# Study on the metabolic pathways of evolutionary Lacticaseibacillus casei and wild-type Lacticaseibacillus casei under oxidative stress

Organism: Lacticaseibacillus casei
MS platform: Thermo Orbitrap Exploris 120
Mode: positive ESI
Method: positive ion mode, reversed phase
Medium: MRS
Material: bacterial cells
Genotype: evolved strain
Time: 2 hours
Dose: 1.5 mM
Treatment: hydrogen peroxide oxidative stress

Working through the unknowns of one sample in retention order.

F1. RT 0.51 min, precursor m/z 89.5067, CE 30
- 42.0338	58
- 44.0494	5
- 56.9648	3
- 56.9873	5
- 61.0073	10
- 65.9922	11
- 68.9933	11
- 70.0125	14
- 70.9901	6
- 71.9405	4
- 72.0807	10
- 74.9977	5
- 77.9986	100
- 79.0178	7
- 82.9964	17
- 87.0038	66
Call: No confident match or formula. The spectrum may be mixed.

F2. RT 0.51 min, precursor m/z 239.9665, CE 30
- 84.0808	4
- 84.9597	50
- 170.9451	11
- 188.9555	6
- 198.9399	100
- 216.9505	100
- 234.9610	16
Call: Likely inorganic or metal-containing ion.

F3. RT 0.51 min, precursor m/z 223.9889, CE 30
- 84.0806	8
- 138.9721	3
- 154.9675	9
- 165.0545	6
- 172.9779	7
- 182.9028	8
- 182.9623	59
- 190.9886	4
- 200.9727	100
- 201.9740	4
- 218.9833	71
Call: Likely inorganic or metal-containing ion.

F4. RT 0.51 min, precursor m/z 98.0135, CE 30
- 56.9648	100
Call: Likely inorganic or metal-containing ion. The spectrum may be mixed.

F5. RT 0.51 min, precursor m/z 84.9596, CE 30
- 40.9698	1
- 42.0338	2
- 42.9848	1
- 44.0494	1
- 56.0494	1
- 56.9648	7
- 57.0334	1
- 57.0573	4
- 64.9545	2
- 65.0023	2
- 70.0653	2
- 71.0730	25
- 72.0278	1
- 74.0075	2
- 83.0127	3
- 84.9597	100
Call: Neutral losses: CO to 56.9648.

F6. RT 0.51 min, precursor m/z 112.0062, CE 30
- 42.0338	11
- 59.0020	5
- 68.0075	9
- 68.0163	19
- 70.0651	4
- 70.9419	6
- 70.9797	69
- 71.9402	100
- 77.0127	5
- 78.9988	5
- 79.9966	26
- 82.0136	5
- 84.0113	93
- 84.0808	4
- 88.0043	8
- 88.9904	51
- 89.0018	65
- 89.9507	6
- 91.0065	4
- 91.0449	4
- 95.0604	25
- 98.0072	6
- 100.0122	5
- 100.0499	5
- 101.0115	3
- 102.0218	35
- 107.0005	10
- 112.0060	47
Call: Neutral losses: CO to 84.0113, CO2 to 68.0163.

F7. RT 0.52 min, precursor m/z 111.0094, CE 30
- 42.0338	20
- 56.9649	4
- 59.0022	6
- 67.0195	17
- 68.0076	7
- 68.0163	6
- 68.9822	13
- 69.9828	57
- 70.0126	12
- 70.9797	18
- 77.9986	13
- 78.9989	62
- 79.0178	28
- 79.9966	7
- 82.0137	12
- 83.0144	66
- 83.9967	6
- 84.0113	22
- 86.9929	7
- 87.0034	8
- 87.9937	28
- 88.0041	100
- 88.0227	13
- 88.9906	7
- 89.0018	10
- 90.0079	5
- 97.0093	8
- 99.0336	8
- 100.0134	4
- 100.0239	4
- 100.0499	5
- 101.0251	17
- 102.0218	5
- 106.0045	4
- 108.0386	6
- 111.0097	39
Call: Neutral losses: CO to 83.0144, CO2 to 67.0195. Low-mass fragments fit 79.0178 C5H3O+.

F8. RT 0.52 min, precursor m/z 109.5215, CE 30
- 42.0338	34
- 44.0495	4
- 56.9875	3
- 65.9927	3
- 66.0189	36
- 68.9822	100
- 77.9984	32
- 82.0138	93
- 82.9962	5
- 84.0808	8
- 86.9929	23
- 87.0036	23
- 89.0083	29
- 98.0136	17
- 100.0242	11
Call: Unknown. The spectrum may be mixed.

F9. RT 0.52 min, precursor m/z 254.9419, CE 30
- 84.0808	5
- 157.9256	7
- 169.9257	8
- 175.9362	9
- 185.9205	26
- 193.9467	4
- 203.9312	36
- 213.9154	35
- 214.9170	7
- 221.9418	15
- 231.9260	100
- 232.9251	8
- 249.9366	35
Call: Likely inorganic or metal-containing ion.

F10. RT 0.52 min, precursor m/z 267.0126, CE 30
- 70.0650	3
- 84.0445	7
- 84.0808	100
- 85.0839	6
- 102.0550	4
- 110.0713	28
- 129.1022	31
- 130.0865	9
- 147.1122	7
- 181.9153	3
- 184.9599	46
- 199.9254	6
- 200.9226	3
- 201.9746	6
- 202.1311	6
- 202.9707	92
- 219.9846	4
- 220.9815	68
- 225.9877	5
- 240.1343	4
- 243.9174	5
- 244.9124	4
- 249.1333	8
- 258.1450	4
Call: Unassigned.

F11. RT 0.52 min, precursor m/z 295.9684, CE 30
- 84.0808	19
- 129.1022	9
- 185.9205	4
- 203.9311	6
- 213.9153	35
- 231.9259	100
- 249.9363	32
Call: Likely inorganic or metal-containing ion.

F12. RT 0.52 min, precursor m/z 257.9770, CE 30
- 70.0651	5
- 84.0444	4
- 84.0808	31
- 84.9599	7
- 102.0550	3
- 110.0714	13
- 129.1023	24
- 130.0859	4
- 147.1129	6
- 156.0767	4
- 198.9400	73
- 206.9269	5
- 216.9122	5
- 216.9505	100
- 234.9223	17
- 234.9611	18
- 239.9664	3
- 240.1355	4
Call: Not annotated.

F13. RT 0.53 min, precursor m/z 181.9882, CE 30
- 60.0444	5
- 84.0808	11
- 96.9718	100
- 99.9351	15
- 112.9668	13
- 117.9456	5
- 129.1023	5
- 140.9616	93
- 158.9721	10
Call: Likely inorganic or metal-containing ion.

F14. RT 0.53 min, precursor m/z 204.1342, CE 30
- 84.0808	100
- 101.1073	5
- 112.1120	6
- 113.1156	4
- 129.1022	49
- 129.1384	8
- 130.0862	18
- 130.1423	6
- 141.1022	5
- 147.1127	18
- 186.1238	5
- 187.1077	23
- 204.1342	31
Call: Tentatively GK dipeptide, NCCCCC(NC(=O)CN)C(=O)O or a related isomer (C8H17N3O3, [M+H]+). Likely class: Carboxylic acids and derivatives.
Peak assignments: m/z 84.0808 C5H10N+ | m/z 101.1073 C5H13N2+ | m/z 112.1120 C7H14N+ loss of CH4N2O3 | m/z 129.1022 C6H13N2O+ loss of C2H5NO2 | m/z 129.1384 C7H17N2+ loss of CHNO3 | m/z 130.0862 C6H12NO2+ loss of C2H6N2O | m/z 141.1022 C7H13N2O+ loss of CH5NO2 | m/z 147.1127 C6H15N2O2+ loss of C2H3NO | m/z 186.1238 C8H16N3O2+ loss of H2O | m/z 187.1077 C8H15N2O3+ loss of NH3 | m/z 204.1342 C8H18N3O3+ (precursor)
Ranked candidates for C8H17N3O3 [M+H]+: GK dipeptide, NCCCCC(NC(=O)CN)C(=O)O (0.51) | lysylglycine, NCCCCC(N)C(=O)NCC(=O)O (0.10) | other (0.39)

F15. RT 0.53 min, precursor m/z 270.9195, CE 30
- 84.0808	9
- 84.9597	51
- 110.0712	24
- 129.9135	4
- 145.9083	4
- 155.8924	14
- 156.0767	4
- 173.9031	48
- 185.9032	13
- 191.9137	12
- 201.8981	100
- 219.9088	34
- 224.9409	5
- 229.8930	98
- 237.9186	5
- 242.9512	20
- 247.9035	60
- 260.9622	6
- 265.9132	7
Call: Likely inorganic or metal-containing ion.
